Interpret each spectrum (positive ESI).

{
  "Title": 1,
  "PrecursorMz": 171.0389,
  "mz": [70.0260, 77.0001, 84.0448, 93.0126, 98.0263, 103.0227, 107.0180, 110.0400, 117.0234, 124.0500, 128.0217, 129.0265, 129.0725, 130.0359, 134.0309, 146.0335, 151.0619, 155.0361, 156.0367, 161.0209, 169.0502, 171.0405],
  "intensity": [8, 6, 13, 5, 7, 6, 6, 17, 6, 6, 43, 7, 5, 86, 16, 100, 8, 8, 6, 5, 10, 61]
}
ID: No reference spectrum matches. Formula: undetermined. By mass alone: 84.0448 C4H6NO+. RT = 0.3 min

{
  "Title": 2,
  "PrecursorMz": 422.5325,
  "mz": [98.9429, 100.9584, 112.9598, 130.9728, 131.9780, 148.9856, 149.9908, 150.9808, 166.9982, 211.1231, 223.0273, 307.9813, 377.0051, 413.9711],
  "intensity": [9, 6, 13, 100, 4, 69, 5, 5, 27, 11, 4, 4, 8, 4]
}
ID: Reads as inorganic or metal-containing ion. Confidence 0.80. RT = 0.2 min

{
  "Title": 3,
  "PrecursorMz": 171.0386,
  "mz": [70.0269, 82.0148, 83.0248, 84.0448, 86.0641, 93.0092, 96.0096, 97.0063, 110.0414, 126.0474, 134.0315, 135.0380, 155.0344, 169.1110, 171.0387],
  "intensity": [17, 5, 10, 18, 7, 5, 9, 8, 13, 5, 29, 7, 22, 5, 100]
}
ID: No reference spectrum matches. Formula: undetermined. By mass alone: 84.0448 C4H6NO+. Commonly read as 84.0448 (glutamate or glutamine fragment), though other structures fit. RT = 0.3 min

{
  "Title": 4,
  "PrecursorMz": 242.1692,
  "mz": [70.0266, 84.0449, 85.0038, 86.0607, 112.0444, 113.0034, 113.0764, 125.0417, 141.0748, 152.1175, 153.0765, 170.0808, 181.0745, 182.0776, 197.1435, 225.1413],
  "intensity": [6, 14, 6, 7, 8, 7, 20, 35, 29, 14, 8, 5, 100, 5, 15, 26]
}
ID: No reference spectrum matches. Formula: undetermined. Mass differences fit NH3 to 225.1413. RT = 0.5 min

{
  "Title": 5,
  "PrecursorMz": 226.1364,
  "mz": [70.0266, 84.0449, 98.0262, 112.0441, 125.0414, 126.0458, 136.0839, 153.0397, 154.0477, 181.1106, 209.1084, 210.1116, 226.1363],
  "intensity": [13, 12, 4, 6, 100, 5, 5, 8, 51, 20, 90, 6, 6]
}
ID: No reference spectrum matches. Formula: undetermined. Mass differences fit NH3 to 209.1084. RT = 0.4 min

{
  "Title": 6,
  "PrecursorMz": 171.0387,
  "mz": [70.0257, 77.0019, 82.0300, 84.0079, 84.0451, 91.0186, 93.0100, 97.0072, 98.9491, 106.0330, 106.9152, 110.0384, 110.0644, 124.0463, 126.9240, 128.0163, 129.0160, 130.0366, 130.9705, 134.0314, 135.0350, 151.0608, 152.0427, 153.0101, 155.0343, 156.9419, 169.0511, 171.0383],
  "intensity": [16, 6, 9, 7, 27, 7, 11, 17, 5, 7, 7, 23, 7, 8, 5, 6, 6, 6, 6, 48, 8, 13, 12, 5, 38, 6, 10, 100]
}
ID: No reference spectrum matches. Formula: undetermined. By mass alone: 84.0079 C3H2NO2+. RT = 0.3 min

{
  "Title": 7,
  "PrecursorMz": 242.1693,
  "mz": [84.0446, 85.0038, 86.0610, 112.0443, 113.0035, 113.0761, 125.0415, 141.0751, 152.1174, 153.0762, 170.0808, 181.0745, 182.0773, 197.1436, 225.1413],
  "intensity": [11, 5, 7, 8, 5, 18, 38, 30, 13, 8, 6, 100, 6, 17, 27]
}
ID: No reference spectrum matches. Formula: undetermined. Mass differences fit NH3 to 225.1413. RT = 0.5 min

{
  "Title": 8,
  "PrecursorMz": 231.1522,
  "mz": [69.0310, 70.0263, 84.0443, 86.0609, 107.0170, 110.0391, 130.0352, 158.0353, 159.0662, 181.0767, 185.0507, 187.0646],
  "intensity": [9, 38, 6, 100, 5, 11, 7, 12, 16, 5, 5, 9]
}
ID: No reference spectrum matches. Formula: undetermined. By mass alone: 84.0443 C4H6NO+. RT = 0.6 min

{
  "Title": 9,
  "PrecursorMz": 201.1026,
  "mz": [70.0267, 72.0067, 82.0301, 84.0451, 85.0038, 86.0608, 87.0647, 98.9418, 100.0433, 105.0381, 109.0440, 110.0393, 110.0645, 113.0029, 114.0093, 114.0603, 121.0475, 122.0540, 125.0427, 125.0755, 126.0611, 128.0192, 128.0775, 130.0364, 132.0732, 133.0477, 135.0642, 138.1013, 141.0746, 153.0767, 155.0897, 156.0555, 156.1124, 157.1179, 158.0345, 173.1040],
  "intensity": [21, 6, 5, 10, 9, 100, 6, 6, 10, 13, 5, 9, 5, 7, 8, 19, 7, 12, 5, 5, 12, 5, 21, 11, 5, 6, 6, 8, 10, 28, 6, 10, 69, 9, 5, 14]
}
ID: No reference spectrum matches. Formula: undetermined. By mass alone: 156.0555 C9H6N3+. RT = 0.6 min

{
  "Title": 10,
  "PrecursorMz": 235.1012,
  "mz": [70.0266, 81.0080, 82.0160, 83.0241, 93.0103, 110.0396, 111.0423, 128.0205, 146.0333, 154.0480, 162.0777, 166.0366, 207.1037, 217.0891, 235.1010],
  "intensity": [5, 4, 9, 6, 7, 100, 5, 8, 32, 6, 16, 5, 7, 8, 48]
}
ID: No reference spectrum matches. Formula: undetermined. RT = 0.3 min

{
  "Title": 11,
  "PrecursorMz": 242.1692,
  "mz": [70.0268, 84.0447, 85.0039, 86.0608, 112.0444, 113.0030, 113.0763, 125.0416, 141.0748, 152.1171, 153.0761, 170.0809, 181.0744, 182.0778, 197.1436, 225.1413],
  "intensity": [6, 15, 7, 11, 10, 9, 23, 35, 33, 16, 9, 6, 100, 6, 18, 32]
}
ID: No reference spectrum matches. Formula: undetermined. Mass differences fit NH3 to 225.1413. RT = 0.6 min

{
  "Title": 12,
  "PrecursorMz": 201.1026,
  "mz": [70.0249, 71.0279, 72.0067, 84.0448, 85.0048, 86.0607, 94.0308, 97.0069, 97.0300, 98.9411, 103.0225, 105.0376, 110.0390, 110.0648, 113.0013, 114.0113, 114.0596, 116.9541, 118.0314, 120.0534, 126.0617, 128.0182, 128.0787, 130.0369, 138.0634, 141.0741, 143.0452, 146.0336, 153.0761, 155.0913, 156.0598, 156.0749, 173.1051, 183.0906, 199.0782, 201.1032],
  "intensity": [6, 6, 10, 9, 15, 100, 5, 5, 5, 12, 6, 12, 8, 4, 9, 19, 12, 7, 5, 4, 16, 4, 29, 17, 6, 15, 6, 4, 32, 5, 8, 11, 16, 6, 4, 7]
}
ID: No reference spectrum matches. Formula: undetermined. RT = 0.7 min

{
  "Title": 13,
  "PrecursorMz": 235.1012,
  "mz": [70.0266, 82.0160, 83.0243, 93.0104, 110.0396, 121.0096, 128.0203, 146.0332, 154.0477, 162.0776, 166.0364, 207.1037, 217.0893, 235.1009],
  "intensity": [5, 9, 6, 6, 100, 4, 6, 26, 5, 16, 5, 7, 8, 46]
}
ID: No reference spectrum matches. Formula: undetermined. RT = 0.3 min

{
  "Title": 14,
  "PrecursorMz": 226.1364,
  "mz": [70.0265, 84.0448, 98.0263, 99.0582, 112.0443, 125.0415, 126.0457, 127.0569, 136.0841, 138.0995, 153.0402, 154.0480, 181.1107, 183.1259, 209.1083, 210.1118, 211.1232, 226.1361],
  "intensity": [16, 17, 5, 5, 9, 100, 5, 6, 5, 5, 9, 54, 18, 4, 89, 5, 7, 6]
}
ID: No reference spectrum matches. Formula: undetermined. Mass differences fit NH3 to 209.1083. RT = 0.4 min

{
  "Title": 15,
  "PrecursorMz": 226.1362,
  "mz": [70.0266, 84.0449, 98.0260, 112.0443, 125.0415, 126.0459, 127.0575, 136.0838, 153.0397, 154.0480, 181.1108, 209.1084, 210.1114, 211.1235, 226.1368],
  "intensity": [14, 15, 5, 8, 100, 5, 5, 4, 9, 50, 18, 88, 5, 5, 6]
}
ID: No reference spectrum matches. Formula: undetermined. Mass differences fit NH3 to 209.1084. RT = 0.3 min

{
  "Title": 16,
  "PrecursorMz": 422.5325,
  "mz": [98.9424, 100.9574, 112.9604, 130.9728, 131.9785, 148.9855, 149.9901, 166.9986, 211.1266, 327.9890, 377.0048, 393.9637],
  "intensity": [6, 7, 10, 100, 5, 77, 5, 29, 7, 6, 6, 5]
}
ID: Reads as inorganic or metal-containing ion. Confidence 0.80. RT = 0.2 min

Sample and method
Organism listed for the study: Skin microbe isolates
Instrument: impact HD
Extract: SPE HLB, 100% MeOH elution
Material: culture extract of skin isolate
Medium: TSB
Setting: human skin isolate
Project: Human Skin Microbiome Isolates
Keywords: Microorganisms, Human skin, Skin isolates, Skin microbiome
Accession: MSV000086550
